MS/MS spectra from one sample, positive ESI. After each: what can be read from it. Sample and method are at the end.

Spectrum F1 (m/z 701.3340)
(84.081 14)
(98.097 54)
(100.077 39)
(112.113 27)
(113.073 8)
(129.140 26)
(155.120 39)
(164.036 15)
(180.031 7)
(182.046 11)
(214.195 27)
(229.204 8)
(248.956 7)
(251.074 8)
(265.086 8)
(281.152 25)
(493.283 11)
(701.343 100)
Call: By mass alone: 100.077 C5H10NO+, 98.097 C6H12N+, 84.081 C5H10N+. Possible markers: 84.081 (lysine or pipecolate immonium). tR 0.7 min.

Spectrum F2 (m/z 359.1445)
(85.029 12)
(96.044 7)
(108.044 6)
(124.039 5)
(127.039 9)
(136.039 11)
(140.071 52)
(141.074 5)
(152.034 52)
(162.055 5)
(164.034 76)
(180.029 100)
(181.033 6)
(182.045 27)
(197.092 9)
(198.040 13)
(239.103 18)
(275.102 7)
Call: Fragment formulas: 180.029 C8H6NO4+, 164.034 C8H6NO3+. Ion formula probably C15H23N2O8+. Confidence 0.63. tR 0.8 min.

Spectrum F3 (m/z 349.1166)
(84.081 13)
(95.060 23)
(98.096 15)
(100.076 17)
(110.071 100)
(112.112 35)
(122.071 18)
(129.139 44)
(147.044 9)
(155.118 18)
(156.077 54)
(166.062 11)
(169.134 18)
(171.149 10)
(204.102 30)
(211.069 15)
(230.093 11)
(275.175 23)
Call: By mass alone: 129.139 C7H17N2+, 112.112 C7H14N+, 98.096 C6H12N+, 95.060 C5H7N2+, 84.081 C5H10N+. Formula candidates: C15H18ClN6O2+ (score 0.11, explains 87%). tR 1.8 min.

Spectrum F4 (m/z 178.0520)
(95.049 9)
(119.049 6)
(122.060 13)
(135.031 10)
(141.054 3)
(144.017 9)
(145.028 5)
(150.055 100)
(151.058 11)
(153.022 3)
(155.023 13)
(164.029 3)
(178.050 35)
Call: Fragment formulas: 150.055 C8H8NO2+, 122.060 C7H8NO+, 95.049 C6H7O+. Likely formula C9H7NO3 ([M+H]+, ion C9H8NO3+). Confidence 0.87. tR 2.2 min.

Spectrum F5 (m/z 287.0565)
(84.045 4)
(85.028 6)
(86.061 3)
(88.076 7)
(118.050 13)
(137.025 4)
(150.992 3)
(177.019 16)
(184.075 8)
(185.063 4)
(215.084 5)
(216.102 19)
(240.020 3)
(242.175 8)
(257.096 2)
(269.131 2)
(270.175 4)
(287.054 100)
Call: By mass alone: 88.076 C4H10NO+, 86.061 C4H8NO+, 85.028 C4H5O2+, 84.045 C4H6NO+. Possible markers: 84.045 (glutamate or glutamine fragment). tR 2.2 min.

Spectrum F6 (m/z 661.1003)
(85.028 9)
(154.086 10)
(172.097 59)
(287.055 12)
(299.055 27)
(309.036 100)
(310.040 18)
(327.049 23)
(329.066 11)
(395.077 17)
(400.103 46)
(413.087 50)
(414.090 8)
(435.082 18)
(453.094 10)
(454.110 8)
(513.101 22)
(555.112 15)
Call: Main product ions: 555.112 C25H24NaO13+, 395.077 C21H15O8+, 309.036 C15H10NaO6+, 287.055 C15H11O6+. Ion formula probably C27H26NaO18+. Confidence 0.83. tR 2.4 min.

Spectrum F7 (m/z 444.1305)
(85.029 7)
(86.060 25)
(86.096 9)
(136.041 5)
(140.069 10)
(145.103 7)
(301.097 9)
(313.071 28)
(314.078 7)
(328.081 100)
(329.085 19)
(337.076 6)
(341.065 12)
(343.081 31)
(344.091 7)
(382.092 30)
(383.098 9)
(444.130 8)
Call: By mass alone: 86.096 C5H12N+, 86.060 C4H8NO+, 85.029 C4H5O2+. tR 2.5 min.

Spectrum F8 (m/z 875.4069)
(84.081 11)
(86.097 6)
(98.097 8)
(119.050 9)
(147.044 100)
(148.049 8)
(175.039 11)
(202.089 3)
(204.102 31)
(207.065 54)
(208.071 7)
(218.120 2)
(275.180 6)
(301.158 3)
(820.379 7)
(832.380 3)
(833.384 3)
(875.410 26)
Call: By mass alone: 98.097 C6H12N+, 86.097 C5H12N+, 84.081 C5H10N+. tR 2.9 min.

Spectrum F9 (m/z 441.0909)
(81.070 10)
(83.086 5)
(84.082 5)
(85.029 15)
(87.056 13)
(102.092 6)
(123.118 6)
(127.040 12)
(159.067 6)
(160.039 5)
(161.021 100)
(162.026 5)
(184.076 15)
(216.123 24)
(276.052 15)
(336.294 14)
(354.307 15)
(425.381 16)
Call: By mass alone: 102.092 C5H12NO+, 87.056 C3H7N2O+, 85.029 C4H5O2+, 83.086 C6H11+, 81.070 C6H9+. tR 3.1 min.

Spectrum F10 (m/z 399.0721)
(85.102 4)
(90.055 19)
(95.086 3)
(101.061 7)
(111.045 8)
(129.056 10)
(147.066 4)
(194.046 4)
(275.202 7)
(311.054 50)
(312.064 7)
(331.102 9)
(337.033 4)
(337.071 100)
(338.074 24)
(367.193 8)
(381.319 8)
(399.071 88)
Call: By mass alone: 111.045 C6H7O2+, 101.061 C5H9O2+, 90.055 C3H8NO2+. tR 3.2 min.

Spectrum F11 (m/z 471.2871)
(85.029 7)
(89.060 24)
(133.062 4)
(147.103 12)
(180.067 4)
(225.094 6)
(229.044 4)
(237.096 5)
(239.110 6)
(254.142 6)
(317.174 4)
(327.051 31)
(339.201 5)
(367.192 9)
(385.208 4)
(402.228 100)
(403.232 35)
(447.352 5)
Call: By mass alone: 89.060 C4H9O2+, 85.029 C4H5O2+. Possible markers: 89.060 (polyethylene glycol unit). tR 3.3 min.

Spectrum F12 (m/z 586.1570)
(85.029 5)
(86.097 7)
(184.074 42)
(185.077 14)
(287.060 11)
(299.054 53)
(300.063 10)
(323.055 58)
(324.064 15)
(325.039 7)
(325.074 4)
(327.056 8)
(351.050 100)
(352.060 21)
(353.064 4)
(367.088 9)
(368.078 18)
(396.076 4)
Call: By mass alone: 86.097 C5H12N+. Formula candidates: C28H28NO13+ (score 0.22, explains 95%). tR 3.4 min.

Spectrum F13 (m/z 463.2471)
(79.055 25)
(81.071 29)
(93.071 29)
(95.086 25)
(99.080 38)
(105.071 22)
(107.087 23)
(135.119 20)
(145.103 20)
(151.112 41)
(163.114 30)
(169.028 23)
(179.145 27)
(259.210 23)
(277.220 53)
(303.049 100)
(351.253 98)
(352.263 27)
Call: By mass alone: 107.087 C8H11+, 95.086 C7H11+, 93.071 C7H9+, 81.071 C6H9+, 79.055 C6H7+. tR 3.6 min.

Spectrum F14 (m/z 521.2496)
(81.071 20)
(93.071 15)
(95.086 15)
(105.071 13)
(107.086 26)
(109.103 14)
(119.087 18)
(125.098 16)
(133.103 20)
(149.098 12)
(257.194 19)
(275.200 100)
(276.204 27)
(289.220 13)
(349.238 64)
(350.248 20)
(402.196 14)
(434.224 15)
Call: Likely formula C24H41O10P ([M+H]+, ion C24H42O10P+). This scan alone may not settle the call. Confidence 0.79. tR 3.8 min.

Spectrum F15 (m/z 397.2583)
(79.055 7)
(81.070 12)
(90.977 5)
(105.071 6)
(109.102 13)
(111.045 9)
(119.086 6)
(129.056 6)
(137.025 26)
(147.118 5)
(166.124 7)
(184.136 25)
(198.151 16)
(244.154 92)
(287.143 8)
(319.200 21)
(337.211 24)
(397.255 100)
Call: By mass alone: 119.086 C9H11+, 111.045 C6H7O2+, 109.102 C8H13+, 105.071 C8H9+, 81.070 C6H9+, 79.055 C6H7+. tR 3.9 min.

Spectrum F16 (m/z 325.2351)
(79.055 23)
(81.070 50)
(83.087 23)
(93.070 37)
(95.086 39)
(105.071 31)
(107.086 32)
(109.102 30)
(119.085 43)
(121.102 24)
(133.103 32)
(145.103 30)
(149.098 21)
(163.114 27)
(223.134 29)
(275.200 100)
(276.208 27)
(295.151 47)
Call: Fragment formulas: 275.200 C18H27O2+, 119.085 C9H11+, 107.086 C8H11+, 95.086 C7H11+, 93.070 C7H9+, 81.070 C6H9+. Composition C19H33O4+; not identified further. tR 4.2 min.

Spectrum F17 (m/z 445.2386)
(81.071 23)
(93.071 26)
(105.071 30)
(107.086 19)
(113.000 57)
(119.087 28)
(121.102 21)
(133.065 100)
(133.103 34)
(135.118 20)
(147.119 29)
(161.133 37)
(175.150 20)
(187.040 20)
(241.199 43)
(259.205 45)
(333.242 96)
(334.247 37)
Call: Peaks explained: 333.242 C21H33O3+, 133.065 C9H9O+. Likely formula C22H37O7P ([M+H]+, ion C22H38O7P+). Confidence 0.84. tR 4.2 min.
Candidates for C22H37O7P [M+H]+, with the chance of each: CCC=CCC=CCC=CCC=CCCCCC(=O)OCC(O)COP(=O)(O)OC (in silico) (0.08) | CCC=CCC=CCC=CCC=CCCCCC(=O)OC(CO)COP(=O)(O)OC (in silico) (0.03) | not listed (0.89)

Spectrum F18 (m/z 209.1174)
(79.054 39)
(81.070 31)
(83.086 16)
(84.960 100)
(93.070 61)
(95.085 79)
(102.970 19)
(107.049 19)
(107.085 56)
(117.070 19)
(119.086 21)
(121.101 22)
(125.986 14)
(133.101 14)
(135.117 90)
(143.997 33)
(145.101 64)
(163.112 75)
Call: Neutral losses: CH2O2 to 163.112, CH2O2 + H2O to 145.101, C2H2O3 to 135.117. Fragment formulas: 163.112 C11H15O+, 135.117 C10H15+, 95.085 C7H11+. Composition C12H17O3+; not identified further. Confidence 1.00. tR 4.2 min.

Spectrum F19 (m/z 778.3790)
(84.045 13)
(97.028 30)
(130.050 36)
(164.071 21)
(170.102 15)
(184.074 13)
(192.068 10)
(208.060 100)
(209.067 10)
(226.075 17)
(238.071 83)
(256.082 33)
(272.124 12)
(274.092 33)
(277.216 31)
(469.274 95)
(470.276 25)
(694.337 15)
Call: By mass alone: 130.050 C5H8NO3+, 84.045 C4H6NO+. tR 4.4 min.

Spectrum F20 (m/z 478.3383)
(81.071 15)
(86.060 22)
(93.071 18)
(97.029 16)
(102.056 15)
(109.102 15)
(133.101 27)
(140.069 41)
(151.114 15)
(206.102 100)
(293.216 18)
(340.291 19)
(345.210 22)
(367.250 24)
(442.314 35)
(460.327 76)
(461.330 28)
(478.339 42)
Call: Neutral losses: H2O to 460.327. Fragments: 460.327 C24H46NO7+, 442.314 C24H44NO6+, 367.250 C21H35O5+, 206.102 C8H16NO5+, 133.101 C10H13+, 86.060 C4H8NO+. Likely formula C24H47NO8 ([M+H]+, ion C24H48NO8+). Confidence 0.88. tR 4.5 min.

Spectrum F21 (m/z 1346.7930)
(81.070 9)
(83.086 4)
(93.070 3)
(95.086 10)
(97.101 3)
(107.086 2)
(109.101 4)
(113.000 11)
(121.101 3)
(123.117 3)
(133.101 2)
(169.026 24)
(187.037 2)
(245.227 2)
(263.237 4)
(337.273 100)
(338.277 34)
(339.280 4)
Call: By mass alone: 95.086 C7H11+, 81.070 C6H9+. tR 5.2 min.

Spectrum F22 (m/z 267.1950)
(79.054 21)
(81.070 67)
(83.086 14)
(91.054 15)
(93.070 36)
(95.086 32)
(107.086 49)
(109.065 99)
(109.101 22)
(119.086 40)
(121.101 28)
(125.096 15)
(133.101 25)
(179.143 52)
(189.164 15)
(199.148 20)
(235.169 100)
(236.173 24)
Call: Neutral losses: CH4O to 235.169. Fragments: 235.169 C15H23O2+, 109.065 C7H9O+, 81.070 C6H9+. A weak lead: FA 15:3;O methyl ester, C16H26O3, [M+H]+. Confidence 0.57. tR 5.3 min.

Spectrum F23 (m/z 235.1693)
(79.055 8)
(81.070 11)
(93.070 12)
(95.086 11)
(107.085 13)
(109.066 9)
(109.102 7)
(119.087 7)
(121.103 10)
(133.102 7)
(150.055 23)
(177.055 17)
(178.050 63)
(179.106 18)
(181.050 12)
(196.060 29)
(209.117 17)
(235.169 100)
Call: Neutral losses: C4H8 to 179.106. Main product ions: 179.106 C11H15O2+, 107.085 C8H11+, 95.086 C7H11+, 93.070 C7H9+, 81.070 C6H9+, 79.055 C6H7+. Composition C15H23O2+; not identified further. tR 5.3 min.

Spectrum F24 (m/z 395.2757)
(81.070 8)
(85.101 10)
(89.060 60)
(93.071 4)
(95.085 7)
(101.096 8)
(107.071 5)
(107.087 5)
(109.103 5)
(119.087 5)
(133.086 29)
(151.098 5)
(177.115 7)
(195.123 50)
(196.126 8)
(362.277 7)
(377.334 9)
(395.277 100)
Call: Peaks explained: 195.123 C8H19O5+, 101.096 C6H13O+, 85.101 C6H13+, 81.070 C6H9+. A weak lead: MG 18:1;O, C21H40O5, [M+Na]+. Confidence 0.52. tR 5.6 min.

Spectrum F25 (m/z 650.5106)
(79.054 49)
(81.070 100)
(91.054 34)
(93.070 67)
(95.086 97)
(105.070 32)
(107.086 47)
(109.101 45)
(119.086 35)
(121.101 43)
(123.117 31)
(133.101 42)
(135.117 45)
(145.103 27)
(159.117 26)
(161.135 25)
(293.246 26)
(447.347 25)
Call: By mass alone: 135.117 C10H15+, 121.101 C9H13+, 109.101 C8H13+, 107.086 C8H11+, 95.086 C7H11+, 93.070 C7H9+, 81.070 C6H9+, 79.054 C6H7+. Formula candidates: C37H68N3O6+ (score 0.16, explains 88%). tR 6.2 min.

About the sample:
Organism: Zea mays
Acquired on: Q-Exactive
Study design: Corn tissue was incubated with Bacillus subtilis and compared with untreated control corn. Plant tissues were dissected and extracted with methanol for untargeted LC-MS/MS profiling, with samples arranged in multi-well plates.
Preparation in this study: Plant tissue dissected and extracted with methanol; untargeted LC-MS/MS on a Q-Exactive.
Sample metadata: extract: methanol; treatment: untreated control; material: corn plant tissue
Study: Corn-Bacillus Interaction V
